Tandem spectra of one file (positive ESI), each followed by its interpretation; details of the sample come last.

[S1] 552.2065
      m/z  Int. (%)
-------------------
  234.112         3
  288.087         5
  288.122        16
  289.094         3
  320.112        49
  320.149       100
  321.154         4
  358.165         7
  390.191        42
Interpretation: Best ion formula, uncertain: C26H34NO12+. Confidence 0.51. Observed at 219 s.
Annotated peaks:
m/z 390.191 C21H28NO6+
m/z 358.165 C20H24NO5+
m/z 320.149 C17H22NO5+
m/z 320.112 C16H18NO6+
m/z 288.122 C16H18NO4+
m/z 288.087 C15H14NO5+

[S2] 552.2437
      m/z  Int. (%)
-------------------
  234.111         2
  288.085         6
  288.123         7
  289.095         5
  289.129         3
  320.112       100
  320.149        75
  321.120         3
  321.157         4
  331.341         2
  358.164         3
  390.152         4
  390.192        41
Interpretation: Best ion formula, uncertain: C27H38NO11+. Class: Prenol lipids. Confidence 0.69. Observed at 123 s.
Annotated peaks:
m/z 390.192 C21H28NO6+
m/z 320.149 C17H22NO5+
m/z 320.112 C16H18NO6+
m/z 288.123 C16H18NO4+
m/z 288.085 C15H14NO5+

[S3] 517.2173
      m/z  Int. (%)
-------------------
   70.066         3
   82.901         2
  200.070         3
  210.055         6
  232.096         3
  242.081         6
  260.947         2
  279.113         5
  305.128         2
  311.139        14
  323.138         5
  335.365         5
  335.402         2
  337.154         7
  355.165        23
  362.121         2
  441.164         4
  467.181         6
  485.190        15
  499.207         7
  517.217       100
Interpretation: Best ion formula, uncertain: C26H33N2O9+. Confidence 0.51. Observed at 205 s.
Annotated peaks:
m/z 517.217 precursor
m/z 499.207 C26H31N2O8+
m/z 485.190 C25H29N2O8+
m/z 467.181 C25H27N2O7+
m/z 441.164 C23H25N2O7+
m/z 355.165 C20H23N2O4+
m/z 337.154 C20H21N2O3+
m/z 323.138 C19H19N2O3+
m/z 311.139 C18H19N2O3+
m/z 305.128 C19H17N2O2+
m/z 279.113 C17H15N2O2+
m/z 242.081 C14H12NO3+
m/z 210.055 C13H8NO2+
m/z 200.070 C12H10NO2+
m/z 70.066 C4H8N+

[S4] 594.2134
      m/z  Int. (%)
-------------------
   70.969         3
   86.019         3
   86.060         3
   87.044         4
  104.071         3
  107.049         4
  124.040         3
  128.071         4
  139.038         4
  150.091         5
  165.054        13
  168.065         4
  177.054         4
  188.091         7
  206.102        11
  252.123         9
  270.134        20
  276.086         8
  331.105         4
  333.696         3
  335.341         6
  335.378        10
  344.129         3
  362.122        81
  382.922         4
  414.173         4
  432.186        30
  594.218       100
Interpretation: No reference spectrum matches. Candidate ion formulas, none certain: C35H32NO8+ 0.21. Low-mass fragments fit 128.071 C6H10NO2+. Observed at 208 s.

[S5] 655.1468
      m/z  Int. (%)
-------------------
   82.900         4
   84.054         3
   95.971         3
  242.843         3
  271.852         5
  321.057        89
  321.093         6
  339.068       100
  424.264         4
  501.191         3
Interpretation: Best ion formula, uncertain: C26H32NaO18+. Confidence 0.59. Observed at 176 s.
Annotated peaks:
m/z 339.068 C13H16NaO9+
m/z 321.093 C14H18NaO7+
m/z 321.057 C13H14NaO8+

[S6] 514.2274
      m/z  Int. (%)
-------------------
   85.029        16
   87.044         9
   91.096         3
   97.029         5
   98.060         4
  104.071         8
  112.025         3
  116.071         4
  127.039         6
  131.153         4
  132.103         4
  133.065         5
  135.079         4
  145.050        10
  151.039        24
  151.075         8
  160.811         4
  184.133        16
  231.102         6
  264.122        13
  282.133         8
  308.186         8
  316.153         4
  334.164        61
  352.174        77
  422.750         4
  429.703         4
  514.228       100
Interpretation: Best ion formula, uncertain: C24H36NO11+. This scan alone may not settle the call. Confidence 0.81. Observed at 206 s.
Annotated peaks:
m/z 514.228 precursor
m/z 352.174 C18H26NO6+
m/z 334.164 C18H24NO5+
m/z 308.186 C17H26NO4+
m/z 282.133 C14H20NO5+
m/z 264.122 C14H18NO4+
m/z 231.102 C14H15O3+
m/z 184.133 C10H18NO2+
m/z 151.075 C9H11O2+
m/z 151.039 C8H7O3+
m/z 145.050 C6H9O4+
m/z 133.065 C9H9O+
m/z 127.039 C6H7O3+
m/z 97.029 C5H5O2+
m/z 87.044 C4H7O2+
m/z 85.029 C4H5O2+

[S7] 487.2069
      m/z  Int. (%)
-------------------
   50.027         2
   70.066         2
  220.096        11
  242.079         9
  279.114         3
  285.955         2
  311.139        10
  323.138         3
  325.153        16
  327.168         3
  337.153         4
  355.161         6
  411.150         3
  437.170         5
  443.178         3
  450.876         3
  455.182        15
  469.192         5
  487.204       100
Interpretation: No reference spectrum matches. Candidate ion formulas, none certain: C25H31N2O8+ 0.53. Top candidate: [M+H]+ of C25H30N2O8. Under C25H31N2O8+: fragments: 455.182 C24H27N2O7+, 437.170 C24H25N2O6+, 325.153 C19H21N2O3+, 323.138 C19H19N2O3+, 311.139 C18H19N2O3+, 279.114 C17H15N2O2+, 220.096 C12H14NO3+, 70.066 C4H8N+. Losses from the precursor: CH4O to 455.182, C6H10O5 to 325.153. Observed at 209 s.

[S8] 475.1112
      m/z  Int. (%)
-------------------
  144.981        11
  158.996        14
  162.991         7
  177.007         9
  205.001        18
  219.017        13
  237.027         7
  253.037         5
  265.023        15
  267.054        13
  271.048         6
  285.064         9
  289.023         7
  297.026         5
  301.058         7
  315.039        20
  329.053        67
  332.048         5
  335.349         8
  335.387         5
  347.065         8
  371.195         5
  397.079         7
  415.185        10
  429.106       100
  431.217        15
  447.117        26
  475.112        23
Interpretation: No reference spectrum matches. Candidate ion formulas, none certain: C19H24ClN2O10+ 0.09. Losses from the precursor: CO to 447.117, CH2O2 to 429.106, C6H10O4 to 329.053. Observed at 206 s.

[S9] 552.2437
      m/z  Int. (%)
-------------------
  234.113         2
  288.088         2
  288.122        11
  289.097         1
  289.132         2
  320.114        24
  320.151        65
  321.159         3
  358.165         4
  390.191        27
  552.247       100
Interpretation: Best ion formula, uncertain: C27H38NO11+. Class: Prenol lipids. Confidence 0.69. Observed at 220 s.
Annotated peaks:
m/z 552.247 precursor
m/z 390.191 C21H28NO6+
m/z 358.165 C20H24NO5+
m/z 320.151 C17H22NO5+
m/z 320.114 C16H18NO6+
m/z 288.122 C16H18NO4+
Ranked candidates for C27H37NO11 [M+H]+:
C=CC1C(OC2OC(CO)C(O)C(O)C2O)OC=C(C(=O)OC)C1CC1NCCc2cc(OC)c(OC)cc21 (0.12)
not listed (0.88)

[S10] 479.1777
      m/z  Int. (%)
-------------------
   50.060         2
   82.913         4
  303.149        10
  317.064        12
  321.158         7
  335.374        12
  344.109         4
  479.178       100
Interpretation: C24H28N2NaO7+; most likely C24H28N2O7 as [M+Na]+. No structure assigned. Another ion of the same compound would help confirm this. Confidence 0.80. Observed at 208 s.
Annotated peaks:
m/z 479.178 precursor
m/z 321.158 C18H22N2NaO2+
m/z 317.064 C14H14NaO7+
m/z 303.149 C20H19N2O+

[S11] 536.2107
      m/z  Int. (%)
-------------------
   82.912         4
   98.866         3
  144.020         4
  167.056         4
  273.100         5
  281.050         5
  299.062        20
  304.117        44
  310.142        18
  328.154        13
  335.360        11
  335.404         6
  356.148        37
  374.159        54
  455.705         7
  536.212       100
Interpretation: Best ion formula, uncertain: C24H35NNaO11+. Another ion of the same compound would help confirm this. Confidence 0.76. Observed at 209 s.
Annotated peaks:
m/z 536.212 precursor
m/z 374.159 C18H25NNaO6+
m/z 356.148 C18H23NNaO5+
m/z 310.142 C17H21NNaO3+
m/z 299.062 C9H15O11+
m/z 281.050 C9H13O10+

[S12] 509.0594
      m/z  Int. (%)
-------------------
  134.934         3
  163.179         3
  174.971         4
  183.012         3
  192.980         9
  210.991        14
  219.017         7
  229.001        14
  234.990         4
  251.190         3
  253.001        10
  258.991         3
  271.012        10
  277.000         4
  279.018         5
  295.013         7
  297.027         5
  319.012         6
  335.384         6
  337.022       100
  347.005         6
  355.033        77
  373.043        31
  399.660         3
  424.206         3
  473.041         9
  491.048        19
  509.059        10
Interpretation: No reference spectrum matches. Candidate ion formulas, none certain: C18H21O15S+ 0.48. Losses from the precursor: H2O to 491.048. Observed at 180 s.

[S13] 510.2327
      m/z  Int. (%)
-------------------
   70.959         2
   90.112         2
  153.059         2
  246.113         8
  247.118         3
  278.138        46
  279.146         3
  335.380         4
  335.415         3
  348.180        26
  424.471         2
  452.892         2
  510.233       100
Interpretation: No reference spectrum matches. Candidate ion formulas, none certain: C25H36NO10+ 0.45. Losses from the precursor: C6H10O5 to 348.180. Observed at 121 s.

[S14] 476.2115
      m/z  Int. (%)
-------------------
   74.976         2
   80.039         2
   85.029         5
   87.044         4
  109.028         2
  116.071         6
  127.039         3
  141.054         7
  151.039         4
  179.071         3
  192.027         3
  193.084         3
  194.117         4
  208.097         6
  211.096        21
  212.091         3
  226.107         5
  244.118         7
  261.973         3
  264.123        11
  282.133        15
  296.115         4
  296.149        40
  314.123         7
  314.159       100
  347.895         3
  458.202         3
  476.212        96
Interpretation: Best ion formula, uncertain: C21H34NO11+. This scan alone may not settle the call. Confidence 0.85. Observed at 191 s.
Annotated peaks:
m/z 476.212 precursor
m/z 314.159 C15H24NO6+
m/z 314.123 C14H20NO7+
m/z 296.149 C15H22NO5+
m/z 282.133 C14H20NO5+
m/z 264.123 C14H18NO4+
m/z 244.118 C11H18NO5+
m/z 226.107 C11H16NO4+
m/z 211.096 C11H15O4+
m/z 208.097 C11H14NO3+
m/z 194.117 C11H16NO2+
m/z 151.039 C8H7O3+
m/z 141.054 C7H9O3+
m/z 87.044 C4H7O2+
m/z 85.029 C4H5O2+

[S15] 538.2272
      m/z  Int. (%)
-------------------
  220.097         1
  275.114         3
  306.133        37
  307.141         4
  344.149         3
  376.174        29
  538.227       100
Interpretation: C26H36NO11+; most likely C26H35NO11 as [M+H]+. No structure assigned. Confidence 0.73. Observed at 218 s.
Annotated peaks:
m/z 538.227 precursor
m/z 376.174 C20H26NO6+
m/z 344.149 C19H22NO5+
m/z 307.141 C13H23O8+
m/z 306.133 C16H20NO5+
m/z 275.114 C12H19O7+
Ranked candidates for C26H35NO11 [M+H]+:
C=CC1C(OC2OC(CO)C(O)C(O)C2O)OC=C(C(=O)OC)C1C=CC1=CC=CN(CCCC(=O)O)C1 (0.21)
6-O-Methyldeacetylisoipecoside, C=CC1C(OC2OC(CO)C(O)C(O)C2O)OC=C(C(=O)OC)C1CC1NCCc2cc(OC)c(O)cc21 (0.05)
C=CC1C(OC2OC(CO)C(O)C(O)C2O)OC=C(C(=O)OC)C1CC1NCCc2cc(O)c(OC)cc21 (0.03)
not listed (0.71)

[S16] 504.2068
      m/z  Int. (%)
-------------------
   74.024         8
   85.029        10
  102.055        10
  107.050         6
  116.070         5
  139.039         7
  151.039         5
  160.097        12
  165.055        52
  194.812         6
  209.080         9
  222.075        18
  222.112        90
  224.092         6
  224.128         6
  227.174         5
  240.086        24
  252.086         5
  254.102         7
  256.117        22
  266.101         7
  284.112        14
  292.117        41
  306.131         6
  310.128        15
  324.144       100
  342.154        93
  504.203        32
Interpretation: C22H34NO12+; most likely C22H33NO12 as [M+H]+. No structure assigned. Class: Prenol lipids. Confidence 0.85. Observed at 193 s.
Annotated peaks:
m/z 504.203 precursor
m/z 342.154 C16H24NO7+
m/z 324.144 C16H22NO6+
m/z 310.128 C15H20NO6+
m/z 284.112 C13H18NO6+
m/z 256.117 C12H18NO5+
m/z 254.102 C12H16NO5+
m/z 252.086 C12H14NO5+
m/z 240.086 C11H14NO5+
m/z 224.128 C12H18NO3+
m/z 224.092 C11H14NO4+
m/z 222.112 C12H16NO3+
m/z 222.075 C11H12NO4+
m/z 209.080 C11H13O4+
m/z 165.055 C9H9O3+
m/z 160.097 C7H14NO3+
m/z 151.039 C8H7O3+
m/z 139.039 C7H7O3+
m/z 116.070 C5H10NO2+
m/z 107.050 C7H7O+
m/z 102.055 C4H8NO2+
m/z 85.029 C4H5O2+
m/z 74.024 C2H4NO2+

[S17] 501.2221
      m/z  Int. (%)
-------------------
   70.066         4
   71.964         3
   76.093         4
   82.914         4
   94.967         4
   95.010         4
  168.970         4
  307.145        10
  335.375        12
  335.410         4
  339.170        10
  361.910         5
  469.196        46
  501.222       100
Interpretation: Composition C26H33N2O8+; not identified further. This scan alone may not settle the call. Confidence 0.91. Observed at 126 s.
Annotated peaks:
m/z 501.222 precursor
m/z 469.196 C25H29N2O7+
m/z 339.170 C20H23N2O3+
m/z 307.145 C19H19N2O2+
m/z 70.066 C4H8N+

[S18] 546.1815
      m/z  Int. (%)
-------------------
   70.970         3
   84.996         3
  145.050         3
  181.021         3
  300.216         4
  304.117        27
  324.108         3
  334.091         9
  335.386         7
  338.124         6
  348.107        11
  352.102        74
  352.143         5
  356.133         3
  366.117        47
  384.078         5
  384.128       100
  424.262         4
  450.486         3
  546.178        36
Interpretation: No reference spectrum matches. Candidate ion formulas, none certain: C23H32NO14+ 0.84. Under C23H32NO14+: peaks explained: 384.128 C17H22NO9+, 384.078 C12H18NO13+, 366.117 C17H20NO8+, 352.102 C16H18NO8+, 348.107 C17H18NO7+, 338.124 C16H20NO7+, 334.091 C16H16NO7+, 304.117 C16H18NO5+. Losses from the precursor: C6H10O5 to 384.128, C6H12O6 to 366.117. Observed at 137 s.

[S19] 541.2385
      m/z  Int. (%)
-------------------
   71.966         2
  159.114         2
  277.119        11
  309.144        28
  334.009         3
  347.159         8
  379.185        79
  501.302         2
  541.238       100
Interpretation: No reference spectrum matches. Candidate ion formulas, none certain: C21H43NaO12P+ 0.31; C25H37N2O11+ 0.15. Losses from the precursor: C6H10O5 to 379.185. Observed at 209 s.

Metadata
Organism or sample type: Catharanthus roseus
MS platform: Orbitrap Fusion
This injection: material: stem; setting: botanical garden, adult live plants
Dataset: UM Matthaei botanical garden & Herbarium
